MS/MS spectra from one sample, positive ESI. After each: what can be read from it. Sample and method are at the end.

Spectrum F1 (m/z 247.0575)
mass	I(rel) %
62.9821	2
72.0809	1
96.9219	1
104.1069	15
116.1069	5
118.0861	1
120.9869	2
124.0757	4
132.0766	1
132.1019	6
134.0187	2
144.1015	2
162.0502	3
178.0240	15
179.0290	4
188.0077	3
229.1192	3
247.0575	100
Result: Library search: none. No confident formula. Low-mass fragments fit 118.0861 C5H12NO2+, 72.0809 C4H10N+. Observed at 0.3 min.

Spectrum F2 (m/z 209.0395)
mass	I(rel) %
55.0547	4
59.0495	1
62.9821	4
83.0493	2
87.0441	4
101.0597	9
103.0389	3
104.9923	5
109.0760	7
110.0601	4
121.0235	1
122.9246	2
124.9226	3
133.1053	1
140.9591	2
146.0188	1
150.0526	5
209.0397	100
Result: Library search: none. No confident formula. Neutral losses: C6H10O4 to 62.9821. Low-mass fragments fit 110.0601 C6H8NO+, 83.0493 C5H7O+, 55.0547 C4H7+. Observed at 0.3 min.

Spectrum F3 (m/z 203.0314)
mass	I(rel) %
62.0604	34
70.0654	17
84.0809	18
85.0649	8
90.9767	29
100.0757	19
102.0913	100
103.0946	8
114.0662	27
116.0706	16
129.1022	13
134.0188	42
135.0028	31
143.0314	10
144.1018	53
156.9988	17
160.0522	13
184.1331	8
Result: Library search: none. No confident formula. Low-mass fragments fit 70.0654 C4H8N+. Observed at 0.3 min.

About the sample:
Organism or sample type: Homo sapiens
Mass spectrometer: Q Exactive
Study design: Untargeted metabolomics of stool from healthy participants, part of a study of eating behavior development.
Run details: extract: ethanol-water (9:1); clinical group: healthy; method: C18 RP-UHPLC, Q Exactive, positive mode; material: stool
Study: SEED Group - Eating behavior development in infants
